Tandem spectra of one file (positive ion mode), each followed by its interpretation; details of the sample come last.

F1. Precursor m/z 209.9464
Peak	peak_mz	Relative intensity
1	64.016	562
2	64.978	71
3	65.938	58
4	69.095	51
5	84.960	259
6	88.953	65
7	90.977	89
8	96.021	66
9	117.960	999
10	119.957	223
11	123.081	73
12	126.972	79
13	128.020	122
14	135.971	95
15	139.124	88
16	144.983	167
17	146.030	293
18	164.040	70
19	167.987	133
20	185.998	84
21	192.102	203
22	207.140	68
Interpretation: Reads as inorganic or metal-containing ion. Confidence 0.80. Retention time: 503 s.

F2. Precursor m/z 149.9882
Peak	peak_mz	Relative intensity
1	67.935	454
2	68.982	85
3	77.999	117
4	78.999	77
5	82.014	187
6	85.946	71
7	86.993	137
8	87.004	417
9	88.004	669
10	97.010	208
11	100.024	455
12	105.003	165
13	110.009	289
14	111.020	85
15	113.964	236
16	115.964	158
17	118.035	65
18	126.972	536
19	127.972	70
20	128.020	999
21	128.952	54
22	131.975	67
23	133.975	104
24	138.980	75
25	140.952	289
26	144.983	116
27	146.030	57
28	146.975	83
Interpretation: Reads as inorganic or metal-containing ion. A better scan would help confirm this. Confidence 0.78. Retention time: 502 s.

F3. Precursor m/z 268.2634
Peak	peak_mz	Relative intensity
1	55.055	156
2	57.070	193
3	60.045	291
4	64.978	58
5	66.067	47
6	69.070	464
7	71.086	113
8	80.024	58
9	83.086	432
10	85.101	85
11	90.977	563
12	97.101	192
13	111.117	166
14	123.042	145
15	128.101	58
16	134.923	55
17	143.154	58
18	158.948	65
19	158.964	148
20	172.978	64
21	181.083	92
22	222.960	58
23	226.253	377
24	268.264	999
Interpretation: Ion formula probably C17H34NO+. Confidence 0.80. Retention time: 503 s.
Possible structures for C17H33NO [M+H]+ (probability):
  0.37 N-[(E)-pentadec-2-enyl]acetamide, CCCCCCCCCCCCC=CCNC(C)=O
  0.63 something else
Fragment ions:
  55.055 C4H7+
  57.070 C4H9+
  60.045 C2H6NO+
  69.070 C5H9+
  71.086 C5H11+
  83.086 C6H11+
  85.101 C6H13+
  97.101 C7H13+
  111.117 C8H15+
  226.253 C15H32N+
  268.264 precursor

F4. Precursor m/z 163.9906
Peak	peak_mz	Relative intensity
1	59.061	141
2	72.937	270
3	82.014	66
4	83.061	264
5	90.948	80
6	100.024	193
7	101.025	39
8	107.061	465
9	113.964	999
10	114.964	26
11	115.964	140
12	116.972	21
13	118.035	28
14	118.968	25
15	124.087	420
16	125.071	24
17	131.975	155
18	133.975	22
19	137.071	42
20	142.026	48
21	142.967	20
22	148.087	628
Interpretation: Reads as inorganic or metal-containing ion. A better scan would help confirm this. Confidence 0.78. Retention time: 502 s.

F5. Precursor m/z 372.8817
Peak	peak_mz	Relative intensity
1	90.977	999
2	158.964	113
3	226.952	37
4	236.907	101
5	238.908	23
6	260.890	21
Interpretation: Reads as inorganic or metal-containing ion. Confidence 0.80. Retention time: 502 s.

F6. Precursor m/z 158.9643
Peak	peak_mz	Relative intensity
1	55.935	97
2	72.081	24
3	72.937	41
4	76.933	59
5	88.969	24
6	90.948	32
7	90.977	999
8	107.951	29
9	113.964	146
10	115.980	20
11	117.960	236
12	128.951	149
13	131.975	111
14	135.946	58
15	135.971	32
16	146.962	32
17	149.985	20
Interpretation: Reads as inorganic or metal-containing ion. Confidence 0.80. Retention time: 500 s.

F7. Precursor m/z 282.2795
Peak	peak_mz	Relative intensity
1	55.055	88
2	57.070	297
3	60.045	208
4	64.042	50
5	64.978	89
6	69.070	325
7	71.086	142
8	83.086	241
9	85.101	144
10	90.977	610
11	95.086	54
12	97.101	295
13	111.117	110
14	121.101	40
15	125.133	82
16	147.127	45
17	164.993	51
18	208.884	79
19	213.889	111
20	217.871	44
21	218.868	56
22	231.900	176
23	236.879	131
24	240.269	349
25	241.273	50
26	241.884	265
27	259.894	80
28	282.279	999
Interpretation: Ion formula C18H36NO+; adduct and structure open. Confidence 1.00. Retention time: 502 s.
Fragment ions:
  55.055 C4H7+
  57.070 C4H9+
  60.045 C2H6NO+
  69.070 C5H9+
  71.086 C5H11+
  83.086 C6H11+
  85.101 C6H13+
  95.086 C7H11+
  97.101 C7H13+
  111.117 C8H15+
  121.101 C9H13+
  125.133 C9H17+
  240.269 C16H34N+
  282.279 precursor

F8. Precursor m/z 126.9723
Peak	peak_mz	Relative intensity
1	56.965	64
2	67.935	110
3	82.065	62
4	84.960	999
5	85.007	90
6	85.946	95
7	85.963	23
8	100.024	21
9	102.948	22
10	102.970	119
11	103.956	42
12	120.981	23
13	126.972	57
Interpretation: Reads as inorganic or metal-containing ion. Confidence 0.80. Retention time: 504 s.

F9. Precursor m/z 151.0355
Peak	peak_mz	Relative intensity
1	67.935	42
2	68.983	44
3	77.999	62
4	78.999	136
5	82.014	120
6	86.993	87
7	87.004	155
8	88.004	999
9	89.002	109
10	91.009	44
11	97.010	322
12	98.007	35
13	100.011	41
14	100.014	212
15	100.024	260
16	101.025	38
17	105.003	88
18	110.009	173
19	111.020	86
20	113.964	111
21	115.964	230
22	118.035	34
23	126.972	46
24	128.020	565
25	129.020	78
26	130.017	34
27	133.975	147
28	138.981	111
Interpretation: Likely magnesium adduct ion: MgC5H7N2O2+. A better scan would help confirm this. Confidence 0.77. Retention time: 504 s.

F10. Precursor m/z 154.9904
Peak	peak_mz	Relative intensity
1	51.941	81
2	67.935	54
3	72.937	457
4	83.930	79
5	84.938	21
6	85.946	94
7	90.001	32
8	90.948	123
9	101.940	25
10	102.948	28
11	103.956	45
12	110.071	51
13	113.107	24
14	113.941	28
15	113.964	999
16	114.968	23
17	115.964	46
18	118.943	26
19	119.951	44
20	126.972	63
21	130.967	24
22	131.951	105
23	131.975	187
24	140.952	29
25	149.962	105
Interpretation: Reads as inorganic or metal-containing ion. Confidence 0.80. Retention time: 505 s.

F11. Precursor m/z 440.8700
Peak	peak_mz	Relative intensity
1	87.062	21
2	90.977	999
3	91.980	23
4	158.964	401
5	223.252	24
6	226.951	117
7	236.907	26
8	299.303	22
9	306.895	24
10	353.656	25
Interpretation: Reads as inorganic or metal-containing ion. Confidence 0.80. Retention time: 505 s.

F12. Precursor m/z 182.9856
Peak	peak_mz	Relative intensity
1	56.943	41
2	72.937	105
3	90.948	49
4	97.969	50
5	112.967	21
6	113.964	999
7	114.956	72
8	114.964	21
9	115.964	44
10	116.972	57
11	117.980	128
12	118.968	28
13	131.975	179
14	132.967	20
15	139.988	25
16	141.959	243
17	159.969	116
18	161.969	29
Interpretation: Reads as inorganic or metal-containing ion. Confidence 0.80. Retention time: 501 s.

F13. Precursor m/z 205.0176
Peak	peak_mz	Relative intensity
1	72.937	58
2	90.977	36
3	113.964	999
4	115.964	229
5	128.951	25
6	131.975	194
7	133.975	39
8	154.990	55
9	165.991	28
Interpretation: Reads as inorganic or metal-containing ion. Confidence 0.80. Retention time: 502 s.

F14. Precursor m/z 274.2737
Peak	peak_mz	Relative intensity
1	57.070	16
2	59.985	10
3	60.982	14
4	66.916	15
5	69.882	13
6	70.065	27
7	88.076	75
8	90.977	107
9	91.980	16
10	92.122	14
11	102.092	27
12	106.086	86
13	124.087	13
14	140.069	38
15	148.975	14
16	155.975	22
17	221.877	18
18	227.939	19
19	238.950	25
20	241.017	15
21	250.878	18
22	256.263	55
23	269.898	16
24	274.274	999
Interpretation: Ion formula C16H36NO2+; adduct and structure open. Retention time: 501 s.

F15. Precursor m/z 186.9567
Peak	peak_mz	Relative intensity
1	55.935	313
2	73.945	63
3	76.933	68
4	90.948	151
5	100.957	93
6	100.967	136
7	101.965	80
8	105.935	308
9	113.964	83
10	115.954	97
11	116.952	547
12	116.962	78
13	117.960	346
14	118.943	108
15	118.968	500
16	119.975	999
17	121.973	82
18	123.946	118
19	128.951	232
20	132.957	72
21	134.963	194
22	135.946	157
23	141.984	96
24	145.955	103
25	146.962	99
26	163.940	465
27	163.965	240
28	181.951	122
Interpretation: Reads as inorganic or metal-containing ion. Confidence 0.80. Retention time: 506 s.

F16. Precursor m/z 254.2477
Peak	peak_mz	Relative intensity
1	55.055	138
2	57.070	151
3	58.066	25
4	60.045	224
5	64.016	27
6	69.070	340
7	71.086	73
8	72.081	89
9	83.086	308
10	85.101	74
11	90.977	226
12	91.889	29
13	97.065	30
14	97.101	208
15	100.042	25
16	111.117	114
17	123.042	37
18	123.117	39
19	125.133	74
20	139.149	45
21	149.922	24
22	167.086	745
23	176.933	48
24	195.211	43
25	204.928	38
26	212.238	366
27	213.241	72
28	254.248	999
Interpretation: Ion formula C16H32NO+; adduct and structure open. Confidence 0.99. Retention time: 501 s.
Possible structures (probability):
  0.20 N-(3-hydroxytetradecan-2-yl)acetamide, CCCCCCCCCCCC(O)C(C)NC(C)=O as [M+H-H2O]+
  0.06 N-[(Z)-tetradec-9-enyl]acetamide, CCCCC=CCCCCCCCCNC(C)=O as [M+H]+
  0.74 something else
Fragment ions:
  55.055 C4H7+
  57.070 C4H9+
  60.045 C2H6NO+
  69.070 C5H9+
  71.086 C5H11+
  72.081 C4H10N+
  83.086 C6H11+
  85.101 C6H13+
  97.101 C7H13+
  111.117 C8H15+
  123.117 C9H15+
  125.133 C9H17+
  139.149 C10H19+
  195.211 C14H27+
  212.238 C14H30N+
  254.248 precursor

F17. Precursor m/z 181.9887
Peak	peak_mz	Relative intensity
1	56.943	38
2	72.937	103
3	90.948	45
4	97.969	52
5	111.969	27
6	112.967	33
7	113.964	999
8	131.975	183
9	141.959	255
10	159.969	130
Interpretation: Reads as inorganic or metal-containing ion. Confidence 0.80. Retention time: 504 s.

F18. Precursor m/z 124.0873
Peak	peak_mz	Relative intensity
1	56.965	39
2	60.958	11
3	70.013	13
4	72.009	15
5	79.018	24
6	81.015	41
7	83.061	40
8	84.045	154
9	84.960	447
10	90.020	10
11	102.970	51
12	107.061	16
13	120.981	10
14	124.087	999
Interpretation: Ion formula C6H10N3+; adduct and structure open. A better scan would help confirm this. Retention time: 506 s.

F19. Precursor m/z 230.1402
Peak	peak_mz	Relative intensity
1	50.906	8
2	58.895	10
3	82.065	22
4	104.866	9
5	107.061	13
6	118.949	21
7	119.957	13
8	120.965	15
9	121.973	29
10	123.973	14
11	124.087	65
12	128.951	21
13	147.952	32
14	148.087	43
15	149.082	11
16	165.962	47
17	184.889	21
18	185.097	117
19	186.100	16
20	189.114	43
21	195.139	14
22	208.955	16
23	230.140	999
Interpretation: Ion formula probably C12H16N5+. A better scan would help confirm this. Retention time: 506 s.

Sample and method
Source: Homo sapiens
MS platform: Q Exactive
Study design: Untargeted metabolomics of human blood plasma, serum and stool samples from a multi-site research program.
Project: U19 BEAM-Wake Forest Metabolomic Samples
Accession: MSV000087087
